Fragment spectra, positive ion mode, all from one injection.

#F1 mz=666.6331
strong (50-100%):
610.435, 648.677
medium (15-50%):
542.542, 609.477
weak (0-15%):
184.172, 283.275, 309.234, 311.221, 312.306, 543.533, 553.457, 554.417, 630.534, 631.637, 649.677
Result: Best ion formula, uncertain: C42H84NO4+. Some main peaks are unassigned, so the spectrum may be mixed. Elutes at 59.5 min.

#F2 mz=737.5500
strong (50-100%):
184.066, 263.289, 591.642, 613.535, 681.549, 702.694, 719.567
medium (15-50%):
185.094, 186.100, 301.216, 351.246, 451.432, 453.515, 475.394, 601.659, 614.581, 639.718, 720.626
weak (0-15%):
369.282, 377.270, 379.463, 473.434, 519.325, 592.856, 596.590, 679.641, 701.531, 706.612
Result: Best ion formula, uncertain: C42H78N2O6P+. A better scan would help confirm this. Elutes at 59.4 min.

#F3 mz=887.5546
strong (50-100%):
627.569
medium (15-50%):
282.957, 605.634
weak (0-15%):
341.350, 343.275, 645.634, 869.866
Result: Composition C45H85NaO13P+; not identified further. A better scan would help confirm this. Elutes at 59.4 min.

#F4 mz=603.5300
strong (50-100%):
95.085 [C7H11+], 109.100 [C8H13+], 266.282, 354.370, 603.531 [C39H71O4+ precursor]
medium (15-50%):
93.069 [C7H9+], 97.100 [C7H13+], 107.085 [C8H11+], 111.116 [C8H15+], 121.100 [C9H13+], 123.116 [C9H15+], 135.116 [C10H15+], 137.131 [C10H17+], 149.131 [C11H17+], 265.251 [C18H33O+], 355.374
weak (0-15%):
111.080 [C7H11O+], 133.100 [C10H13+], 151.147 [C11H19+], 153.126 [C10H17O+], 163.147 [C12H19+], 165.162 [C12H21+], 175.146 [C13H19+], 177.162 [C13H21+], 247.240 [C18H31+], 263.234 [C18H31O+], 264.267, 267.286
Result: Ion C39H71O4+, likely [M+H-H2O]+ of C39H72O5; structure open. Class: Glycerolipids. Elutes at 59.4 min.

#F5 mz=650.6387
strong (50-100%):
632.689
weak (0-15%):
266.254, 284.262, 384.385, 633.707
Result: Best ion formula, uncertain: C42H84NO3+. Elutes at 58.4 min.

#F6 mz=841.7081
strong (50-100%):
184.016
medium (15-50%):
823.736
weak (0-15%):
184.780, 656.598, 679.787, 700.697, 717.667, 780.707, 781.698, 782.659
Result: Best ion formula, uncertain: C49H98N2O6P+. A better scan would help confirm this. Elutes at 58.2 min.

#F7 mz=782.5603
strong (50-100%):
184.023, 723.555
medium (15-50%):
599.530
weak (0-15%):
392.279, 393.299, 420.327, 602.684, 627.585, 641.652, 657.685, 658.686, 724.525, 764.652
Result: Composition C42H82NNaO8P+; not identified further. A better scan would help confirm this. Elutes at 59.2 min.

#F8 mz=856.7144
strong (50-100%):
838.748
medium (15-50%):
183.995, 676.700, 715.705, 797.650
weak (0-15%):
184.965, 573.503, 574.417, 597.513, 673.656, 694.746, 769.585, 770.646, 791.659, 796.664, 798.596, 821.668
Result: Best ion formula, uncertain: C50H98NO9+. A better scan would help confirm this. Some main peaks are unassigned, so the spectrum may be mixed. Elutes at 59.9 min.

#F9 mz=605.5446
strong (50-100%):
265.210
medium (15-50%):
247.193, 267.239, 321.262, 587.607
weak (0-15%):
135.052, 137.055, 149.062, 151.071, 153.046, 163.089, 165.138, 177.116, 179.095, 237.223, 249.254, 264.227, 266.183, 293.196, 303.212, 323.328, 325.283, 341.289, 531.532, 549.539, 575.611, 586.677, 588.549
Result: Composition C39H73O4+; not identified further. A better scan would help confirm this. Elutes at 58.8 min.

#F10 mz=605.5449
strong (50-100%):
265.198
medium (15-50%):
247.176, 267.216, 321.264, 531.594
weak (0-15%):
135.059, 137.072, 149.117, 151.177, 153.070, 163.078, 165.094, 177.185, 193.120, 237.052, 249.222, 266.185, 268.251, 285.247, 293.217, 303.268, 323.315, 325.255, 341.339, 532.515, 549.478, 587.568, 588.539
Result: Composition C39H73O4+; not identified further. A better scan would help confirm this. Elutes at 59.9 min.

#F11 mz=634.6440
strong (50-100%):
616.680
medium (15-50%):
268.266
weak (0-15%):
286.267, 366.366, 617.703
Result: Composition C42H84NO2+; not identified further. A better scan would help confirm this. Some main peaks are unassigned, so the spectrum may be mixed. Elutes at 59.9 min.

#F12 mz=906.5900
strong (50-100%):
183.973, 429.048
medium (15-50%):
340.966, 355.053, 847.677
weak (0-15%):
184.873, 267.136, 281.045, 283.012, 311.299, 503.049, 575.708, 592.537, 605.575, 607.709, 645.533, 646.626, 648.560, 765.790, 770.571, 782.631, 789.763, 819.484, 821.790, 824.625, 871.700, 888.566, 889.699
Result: Best ion formula, uncertain: C47H87NO13P+. What was isolated is the M+2 isotope of that ion. Elutes at 59.8 min.

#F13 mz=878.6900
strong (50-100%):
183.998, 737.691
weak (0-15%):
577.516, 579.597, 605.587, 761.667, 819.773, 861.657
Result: Best ion formula, uncertain: C52H97NO7P+. A better scan would help confirm this. Elutes at 59.0 min.

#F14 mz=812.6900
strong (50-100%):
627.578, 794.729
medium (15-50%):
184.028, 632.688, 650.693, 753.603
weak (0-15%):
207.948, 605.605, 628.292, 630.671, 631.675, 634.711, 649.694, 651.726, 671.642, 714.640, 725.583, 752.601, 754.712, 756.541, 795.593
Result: Composition C48H94NO8+; not identified further. A better scan would help confirm this. Elutes at 58.2 min.

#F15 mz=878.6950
strong (50-100%):
184.072 [C5H15NO4P+], 878.698 [C52H97NO7P+ precursor]
Result: Best ion formula, uncertain: C52H97NO7P+. A better scan would help confirm this. Elutes at 60.1 min.

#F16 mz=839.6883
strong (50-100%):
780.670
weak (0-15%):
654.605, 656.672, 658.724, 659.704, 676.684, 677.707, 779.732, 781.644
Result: Best ion formula, uncertain: C47H97N2NaO6P+. A better scan would help confirm this. Elutes at 59.7 min.

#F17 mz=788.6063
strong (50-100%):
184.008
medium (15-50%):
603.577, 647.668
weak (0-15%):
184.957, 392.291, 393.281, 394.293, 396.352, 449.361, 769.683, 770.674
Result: Best ion formula, uncertain: C44H87NO8P+. A better scan would help confirm this. Elutes at 60.0 min.

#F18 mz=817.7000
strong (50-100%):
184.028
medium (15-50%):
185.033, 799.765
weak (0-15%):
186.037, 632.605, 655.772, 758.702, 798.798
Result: Best ion formula, uncertain: C47H96N2O6P+. What was isolated is the M+2 isotope of that ion. Elutes at 58.9 min.

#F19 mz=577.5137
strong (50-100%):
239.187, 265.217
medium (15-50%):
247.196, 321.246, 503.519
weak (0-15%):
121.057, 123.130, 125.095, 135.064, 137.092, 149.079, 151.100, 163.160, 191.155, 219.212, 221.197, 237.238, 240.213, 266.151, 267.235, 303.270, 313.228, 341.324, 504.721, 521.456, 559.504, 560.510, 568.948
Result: Composition C37H69O4+; not identified further. A better scan would help confirm this. Elutes at 59.1 min.

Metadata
Source: Homo sapiens
Acquired on: LTQ Orbitrap Velos
Preparation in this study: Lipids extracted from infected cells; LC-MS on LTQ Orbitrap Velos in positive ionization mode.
Run details: dose: MOI 5; treatment: icSARS-CoV delta ORF6 mutant infection; time: 24 h post-infection; method: lipidomics, positive ionization, LTQ Orbitrap Velos; strain: 2B4; material: cells
Dataset: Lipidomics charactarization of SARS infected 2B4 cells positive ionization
Tags: proteomics
